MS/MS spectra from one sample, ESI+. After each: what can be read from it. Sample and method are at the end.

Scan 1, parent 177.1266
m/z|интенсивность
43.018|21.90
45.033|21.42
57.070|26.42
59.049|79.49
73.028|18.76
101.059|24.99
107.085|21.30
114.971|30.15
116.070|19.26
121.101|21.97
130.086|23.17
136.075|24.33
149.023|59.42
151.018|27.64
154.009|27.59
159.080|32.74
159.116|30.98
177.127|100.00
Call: C12H17O+; most likely C12H16O as [M+H]+. No structure assigned. RT 4.8 min.

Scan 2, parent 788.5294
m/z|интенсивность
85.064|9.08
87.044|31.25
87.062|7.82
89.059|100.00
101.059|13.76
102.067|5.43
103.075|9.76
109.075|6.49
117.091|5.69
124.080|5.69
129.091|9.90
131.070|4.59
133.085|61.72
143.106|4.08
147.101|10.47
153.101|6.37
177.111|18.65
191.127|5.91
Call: Low-mass fragments fit 153.101 C8H13N2O+, 147.101 C7H15O3+, 133.085 C6H13O3+, 129.091 C7H13O2+, 117.091 C6H13O2+, 103.075 C5H11O2+, 101.059 C5H9O2+, 89.059 C4H9O2+, 87.044 C4H7O2+, 85.064 C5H9O+. Possible markers: 133.085 (polyethylene glycol unit), 89.059 (polyethylene glycol unit). RT 4.8 min.

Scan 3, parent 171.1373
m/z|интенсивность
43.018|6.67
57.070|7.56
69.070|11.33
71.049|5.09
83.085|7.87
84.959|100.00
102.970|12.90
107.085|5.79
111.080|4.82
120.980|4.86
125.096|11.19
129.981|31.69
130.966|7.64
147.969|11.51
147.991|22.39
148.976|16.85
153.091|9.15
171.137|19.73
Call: C10H19O2+; most likely C10H18O2 as [M+H]+. No structure assigned. Much of the strong signal is not assigned to this ion. RT 4.8 min.

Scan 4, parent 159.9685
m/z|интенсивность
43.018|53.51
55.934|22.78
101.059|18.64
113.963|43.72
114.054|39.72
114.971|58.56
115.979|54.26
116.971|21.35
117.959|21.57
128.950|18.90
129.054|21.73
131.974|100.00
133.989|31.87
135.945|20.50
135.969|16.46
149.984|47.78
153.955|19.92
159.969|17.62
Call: Likely iron adduct ion: FeC3H6NO3+. RT 4.8 min.

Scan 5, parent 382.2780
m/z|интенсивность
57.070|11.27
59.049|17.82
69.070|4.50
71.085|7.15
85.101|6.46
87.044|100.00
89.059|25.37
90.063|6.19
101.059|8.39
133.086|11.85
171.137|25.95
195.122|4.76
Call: C18H40NO7+; most likely C18H36O7 as [M+NH4]+. No structure assigned. RT 4.8 min.
Peaks:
- 195.122 C8H19O5+ (C10H21NO2 lost)
- 171.137 C10H19O2+
- 133.086 C6H13O3+
- 101.059 C5H9O2+
- 89.059 C4H9O2+
- 87.044 C4H7O2+
- 85.101 C6H13+
- 71.085 C5H11+
- 69.070 C5H9+
- 59.049 C3H7O+
- 57.070 C4H9+

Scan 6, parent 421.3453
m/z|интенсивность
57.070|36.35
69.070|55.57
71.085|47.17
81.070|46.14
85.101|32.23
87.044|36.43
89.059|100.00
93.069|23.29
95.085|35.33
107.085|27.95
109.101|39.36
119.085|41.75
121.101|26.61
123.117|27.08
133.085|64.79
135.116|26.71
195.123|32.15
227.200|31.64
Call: Tentative composition C30H45O+. RT 4.8 min.
Peaks:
- 135.116 C10H15+
- 123.117 C9H15+
- 121.101 C9H13+
- 119.085 C9H11+
- 109.101 C8H13+
- 107.085 C8H11+
- 95.085 C7H11+
- 93.069 C7H9+
- 85.101 C6H13+
- 81.070 C6H9+
- 71.085 C5H11+
- 69.070 C5H9+
- 57.070 C4H9+

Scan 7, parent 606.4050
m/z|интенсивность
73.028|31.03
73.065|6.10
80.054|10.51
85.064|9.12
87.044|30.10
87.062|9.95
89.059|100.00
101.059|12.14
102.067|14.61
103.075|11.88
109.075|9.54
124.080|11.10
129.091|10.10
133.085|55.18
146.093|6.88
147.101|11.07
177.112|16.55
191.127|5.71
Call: Low-mass fragments fit 147.101 C7H15O3+, 133.085 C6H13O3+, 129.091 C7H13O2+, 103.075 C5H11O2+, 101.059 C5H9O2+, 89.059 C4H9O2+, 87.044 C4H7O2+, 85.064 C5H9O+, 73.065 C4H9O+, 73.028 C3H5O2+. Possible markers: 133.085 (polyethylene glycol unit), 89.059 (polyethylene glycol unit). RT 4.8 min.

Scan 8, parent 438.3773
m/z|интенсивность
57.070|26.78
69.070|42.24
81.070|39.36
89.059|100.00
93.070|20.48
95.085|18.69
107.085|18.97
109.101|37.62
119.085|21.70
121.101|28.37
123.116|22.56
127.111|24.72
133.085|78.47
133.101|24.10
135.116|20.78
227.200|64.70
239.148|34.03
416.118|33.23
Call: Low-mass fragments fit 135.116 C10H15+, 133.101 C10H13+, 133.085 C6H13O3+, 127.111 C8H15O+, 123.116 C9H15+, 121.101 C9H13+, 119.085 C9H11+, 109.101 C8H13+, 107.085 C8H11+, 95.085 C7H11+, 93.070 C7H9+, 89.059 C4H9O2+, 81.070 C6H9+, 69.070 C5H9+, 57.070 C4H9+. Possible markers: 133.085 (polyethylene glycol unit), 89.059 (polyethylene glycol unit). RT 4.8 min.

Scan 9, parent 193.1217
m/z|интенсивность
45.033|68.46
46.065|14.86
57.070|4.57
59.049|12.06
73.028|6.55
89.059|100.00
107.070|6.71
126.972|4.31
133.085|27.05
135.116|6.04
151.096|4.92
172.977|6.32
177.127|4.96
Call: C12H17O2+; most likely C12H16O2 as [M+H]+. No structure assigned. RT 4.8 min.
Peaks:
- 135.116 C10H15+ (C2H2O2 lost)
- 73.028 C3H5O2+ (C9H12 lost)
- 59.049 C3H7O+ (C9H10O lost)
- 57.070 C4H9+ (C8H8O2 lost)
- 45.033 C2H5O+ (C10H12O lost)

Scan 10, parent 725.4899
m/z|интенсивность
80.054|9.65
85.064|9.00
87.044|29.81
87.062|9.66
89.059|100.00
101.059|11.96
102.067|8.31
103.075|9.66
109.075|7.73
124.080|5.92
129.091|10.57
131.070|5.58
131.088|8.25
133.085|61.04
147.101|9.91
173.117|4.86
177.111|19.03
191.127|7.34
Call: Low-mass fragments fit 147.101 C7H15O3+, 133.085 C6H13O3+, 131.070 C6H11O3+, 129.091 C7H13O2+, 103.075 C5H11O2+, 101.059 C5H9O2+, 89.059 C4H9O2+, 87.044 C4H7O2+, 85.064 C5H9O+. Possible markers: 133.085 (polyethylene glycol unit), 89.059 (polyethylene glycol unit). RT 4.8 min.

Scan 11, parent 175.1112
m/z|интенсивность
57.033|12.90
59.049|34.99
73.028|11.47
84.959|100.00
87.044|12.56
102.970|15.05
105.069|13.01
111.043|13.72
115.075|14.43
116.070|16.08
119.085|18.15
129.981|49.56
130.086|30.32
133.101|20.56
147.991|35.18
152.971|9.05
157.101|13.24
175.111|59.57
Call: Tentative composition C12H15O+. Possibly formed in the source. Much of the strong signal is not assigned to this ion. RT 4.8 min.

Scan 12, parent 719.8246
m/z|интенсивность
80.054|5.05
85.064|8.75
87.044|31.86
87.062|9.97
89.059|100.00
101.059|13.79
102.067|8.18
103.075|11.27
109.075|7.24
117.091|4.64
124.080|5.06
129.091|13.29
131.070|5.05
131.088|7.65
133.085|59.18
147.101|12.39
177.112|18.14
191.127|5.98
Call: Low-mass fragments fit 147.101 C7H15O3+, 133.085 C6H13O3+, 131.070 C6H11O3+, 129.091 C7H13O2+, 103.075 C5H11O2+, 101.059 C5H9O2+, 89.059 C4H9O2+, 87.044 C4H7O2+, 85.064 C5H9O+. Possible markers: 133.085 (polyethylene glycol unit), 89.059 (polyethylene glycol unit). RT 4.8 min.

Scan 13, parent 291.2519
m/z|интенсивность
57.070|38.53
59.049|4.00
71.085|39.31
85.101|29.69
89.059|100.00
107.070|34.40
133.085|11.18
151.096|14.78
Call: Tentatively 2-[2-(2-decoxyethoxy)ethoxy]ethanol, CCCCCCCCCCOCCOCCOCCO or a related isomer (C16H34O4, [M+H]+). RT 4.8 min.
Candidates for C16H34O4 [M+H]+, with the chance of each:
- 0.55 2-[2-(2-decoxyethoxy)ethoxy]ethanol, CCCCCCCCCCOCCOCCOCCO
- 0.04 2-[2-(2-decan-2-yloxyethoxy)ethoxy]ethanol, CCCCCCCCC(C)OCCOCCOCCO
- 0.41 something else
Peaks:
- 151.096 C6H15O4+ (C10H20 lost)
- 107.070 C4H11O3+ (C12H24O lost)
- 85.101 C6H13+
- 71.085 C5H11+
- 59.049 C3H7O+
- 57.070 C4H9+

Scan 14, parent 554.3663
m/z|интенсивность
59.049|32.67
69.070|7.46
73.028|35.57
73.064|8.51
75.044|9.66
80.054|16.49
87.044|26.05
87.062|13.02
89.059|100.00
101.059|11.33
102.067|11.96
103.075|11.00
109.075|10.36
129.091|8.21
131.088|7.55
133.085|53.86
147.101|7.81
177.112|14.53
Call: Tentative composition C30H52NO8+. RT 4.9 min.
Peaks:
- 147.101 C7H15O3+
- 129.091 C7H13O2+
- 103.075 C5H11O2+
- 101.059 C5H9O2+
- 87.044 C4H7O2+
- 75.044 C3H7O2+
- 73.064 C4H9O+
- 73.028 C3H5O2+
- 69.070 C5H9+
- 59.049 C3H7O+

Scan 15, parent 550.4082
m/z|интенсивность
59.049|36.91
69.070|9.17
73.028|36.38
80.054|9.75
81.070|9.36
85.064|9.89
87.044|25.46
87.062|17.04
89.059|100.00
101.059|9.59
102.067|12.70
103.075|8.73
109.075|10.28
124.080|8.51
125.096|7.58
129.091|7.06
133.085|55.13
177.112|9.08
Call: Low-mass fragments fit 133.085 C6H13O3+, 129.091 C7H13O2+, 125.096 C8H13O+, 103.075 C5H11O2+, 101.059 C5H9O2+, 89.059 C4H9O2+, 87.044 C4H7O2+, 85.064 C5H9O+, 81.070 C6H9+, 73.028 C3H5O2+, 69.070 C5H9+, 59.049 C3H7O+. Possible markers: 133.085 (polyethylene glycol unit), 89.059 (polyethylene glycol unit). RT 4.9 min.

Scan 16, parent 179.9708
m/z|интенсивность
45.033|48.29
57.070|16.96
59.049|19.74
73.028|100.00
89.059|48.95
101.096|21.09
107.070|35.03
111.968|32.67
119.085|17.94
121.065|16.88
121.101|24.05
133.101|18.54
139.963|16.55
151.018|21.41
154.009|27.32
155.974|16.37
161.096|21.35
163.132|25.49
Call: Unassigned. RT 4.9 min.

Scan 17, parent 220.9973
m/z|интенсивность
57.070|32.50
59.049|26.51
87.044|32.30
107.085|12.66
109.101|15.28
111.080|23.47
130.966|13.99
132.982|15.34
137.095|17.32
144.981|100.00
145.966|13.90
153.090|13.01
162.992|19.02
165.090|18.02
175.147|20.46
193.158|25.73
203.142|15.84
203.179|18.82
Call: Mass differences fit C2H5NO2 to 145.966. RT 4.9 min.

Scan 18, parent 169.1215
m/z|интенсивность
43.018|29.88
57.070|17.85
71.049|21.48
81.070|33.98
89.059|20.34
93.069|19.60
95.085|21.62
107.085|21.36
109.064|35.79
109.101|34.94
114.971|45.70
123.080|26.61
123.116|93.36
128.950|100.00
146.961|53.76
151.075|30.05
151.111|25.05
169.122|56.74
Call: C10H17O2+; most likely C10H16O2 as [M+H]+. No structure assigned. RT 4.9 min.
Peaks:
- 169.122 C10H17O2+ (precursor)
- 151.111 C10H15O+ (H2O lost)
- 123.116 C9H15+ (CH2O2 lost)
- 123.080 C8H11O+ (C2H6O lost)
- 109.101 C8H13+ (C2H4O2 lost)
- 109.064 C7H9O+ (C3H8O lost)
- 107.085 C8H11+ (C2H6O2 lost)
- 95.085 C7H11+ (C3H6O2 lost)
- 93.069 C7H9+ (C3H8O2 lost)
- 81.070 C6H9+ (C4H8O2 lost)
- 71.049 C4H7O+ (C6H10O lost)
- 57.070 C4H9+ (C6H8O2 lost)
- 43.018 C2H3O+ (C8H14O lost)

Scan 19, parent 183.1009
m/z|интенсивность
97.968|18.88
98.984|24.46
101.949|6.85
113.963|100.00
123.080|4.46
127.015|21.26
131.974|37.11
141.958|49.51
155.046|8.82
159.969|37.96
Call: Tentative composition C10H15O3+. A better scan would help confirm this. Much of the strong signal is not assigned to this ion. RT 4.9 min.

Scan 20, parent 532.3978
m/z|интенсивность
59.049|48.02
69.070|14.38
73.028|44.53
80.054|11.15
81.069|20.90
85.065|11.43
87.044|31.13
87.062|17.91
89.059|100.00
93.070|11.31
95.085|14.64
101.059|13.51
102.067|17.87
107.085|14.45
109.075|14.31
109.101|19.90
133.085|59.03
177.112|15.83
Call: Low-mass fragments fit 133.085 C6H13O3+, 109.101 C8H13+, 107.085 C8H11+, 101.059 C5H9O2+, 95.085 C7H11+, 93.070 C7H9+, 89.059 C4H9O2+, 87.044 C4H7O2+, 85.065 C5H9O+, 81.069 C6H9+, 73.028 C3H5O2+, 69.070 C5H9+, 59.049 C3H7O+. Possible markers: 133.085 (polyethylene glycol unit), 89.059 (polyethylene glycol unit). RT 4.9 min.

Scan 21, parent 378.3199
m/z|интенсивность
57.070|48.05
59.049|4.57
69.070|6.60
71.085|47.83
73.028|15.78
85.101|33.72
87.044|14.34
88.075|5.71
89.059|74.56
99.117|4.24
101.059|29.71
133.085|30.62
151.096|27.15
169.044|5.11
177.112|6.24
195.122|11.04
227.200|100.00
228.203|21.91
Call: C20H44NO5+; most likely C20H40O5 as [M+NH4]+. No structure assigned. RT 4.9 min.
Candidates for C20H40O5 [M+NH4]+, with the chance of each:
- 0.11 2-[2-(2-ethoxyethoxy)ethoxy]ethyl dodecanoate, CCCCCCCCCCCC(=O)OCCOCCOCCOCC
- 0.89 something else
Peaks:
- 195.122 C8H19O5+ (C12H25N lost)
- 151.096 C6H15O4+
- 101.059 C5H9O2+
- 99.117 C7H15+
- 87.044 C4H7O2+
- 85.101 C6H13+
- 73.028 C3H5O2+
- 71.085 C5H11+
- 69.070 C5H9+
- 59.049 C3H7O+
- 57.070 C4H9+

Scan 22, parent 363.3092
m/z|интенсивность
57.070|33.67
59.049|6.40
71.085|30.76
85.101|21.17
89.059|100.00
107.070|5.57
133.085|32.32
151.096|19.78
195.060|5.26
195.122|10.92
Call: Tentatively 2-[2-[2-[2-(5-methylundecoxy)ethoxy]ethoxy]ethoxy]ethanol, CCCCCCC(C)CCCCOCCOCCOCCOCCO or a related isomer (C20H42O5, [M+H]+). RT 4.9 min.
Candidates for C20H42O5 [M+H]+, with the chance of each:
- 0.30 3,6,9,12-Tetraoxatetracosan-1-ol, CCCCCCCCCCCCOCCOCCOCCOCCO
- 0.07 2-[2-[2-[2-(3-methylundecoxy)ethoxy]ethoxy]ethoxy]ethanol, CCCCCCCCC(C)CCOCCOCCOCCOCCO
- 0.06 2-[2-[2-[2-(5-methylundecoxy)ethoxy]ethoxy]ethoxy]ethanol, CCCCCCC(C)CCCCOCCOCCOCCOCCO
- 0.03 2-[2-[2-[2-(4-methylundecoxy)ethoxy]ethoxy]ethoxy]ethanol, CCCCCCCC(C)CCCOCCOCCOCCOCCO
- 0.54 something else
Peaks:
- 195.122 C8H19O5+ (C12H24 lost)
- 151.096 C6H15O4+
- 107.070 C4H11O3+
- 85.101 C6H13+
- 71.085 C5H11+
- 59.049 C3H7O+
- 57.070 C4H9+

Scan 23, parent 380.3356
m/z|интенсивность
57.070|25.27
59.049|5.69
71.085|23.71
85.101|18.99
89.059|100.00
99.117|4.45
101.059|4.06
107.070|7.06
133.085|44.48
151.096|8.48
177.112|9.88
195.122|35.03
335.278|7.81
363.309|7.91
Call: [M+NH4]+ of C20H42O5; probably 3,6,9,12-Tetraoxatetracosan-1-ol, CCCCCCCCCCCCOCCOCCOCCOCCO or a near isomer. Likely class: Organooxygen compounds. RT 4.9 min.
Candidates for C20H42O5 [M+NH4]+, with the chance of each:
- 0.79 3,6,9,12-Tetraoxatetracosan-1-ol, CCCCCCCCCCCCOCCOCCOCCOCCO
- 0.05 2-[2-[2-[2-(5-methylundecoxy)ethoxy]ethoxy]ethoxy]ethanol, CCCCCCC(C)CCCCOCCOCCOCCOCCO
- 0.16 something else
Peaks:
- 363.309 C20H43O5+ (NH3 lost)
- 335.278 C18H39O5+ (C2H7N lost)
- 195.122 C8H19O5+ (C12H27N lost)
- 151.096 C6H15O4+
- 107.070 C4H11O3+
- 101.059 C5H9O2+
- 99.117 C7H15+
- 85.101 C6H13+
- 71.085 C5H11+
- 59.049 C3H7O+
- 57.070 C4H9+

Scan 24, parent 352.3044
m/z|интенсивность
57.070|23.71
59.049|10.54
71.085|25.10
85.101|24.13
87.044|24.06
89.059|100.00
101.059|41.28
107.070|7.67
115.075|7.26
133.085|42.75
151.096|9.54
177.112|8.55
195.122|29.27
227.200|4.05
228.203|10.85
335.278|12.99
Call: Tentatively 2-[2-[2-(2-decoxyethoxy)ethoxy]ethoxy]ethanol, CCCCCCCCCCOCCOCCOCCOCCO or a related isomer (C18H38O5, [M+NH4]+). RT 4.9 min.
Peaks:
- 335.278 C18H39O5+ (NH3 lost)
- 195.122 C8H19O5+ (C10H23N lost)
- 151.096 C6H15O4+
- 115.075 C6H11O2+
- 107.070 C4H11O3+
- 101.059 C5H9O2+
- 87.044 C4H7O2+
- 85.101 C6H13+
- 71.085 C5H11+
- 59.049 C3H7O+
- 57.070 C4H9+

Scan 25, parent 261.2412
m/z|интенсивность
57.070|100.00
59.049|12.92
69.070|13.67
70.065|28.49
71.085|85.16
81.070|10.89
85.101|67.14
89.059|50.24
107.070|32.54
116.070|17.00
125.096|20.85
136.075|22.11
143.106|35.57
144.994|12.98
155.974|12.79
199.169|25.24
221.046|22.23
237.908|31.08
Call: Low-mass fragments fit 107.070 C4H11O3+, 89.059 C4H9O2+, 85.101 C6H13+, 71.085 C5H11+, 59.049 C3H7O+, 57.070 C4H9+. Possible markers: 89.059 (polyethylene glycol unit). RT 4.9 min.

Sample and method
Species: Archangium primigenium
MS platform: Orbitrap Fusion
Run details: method: Orbitrap Fusion
Project: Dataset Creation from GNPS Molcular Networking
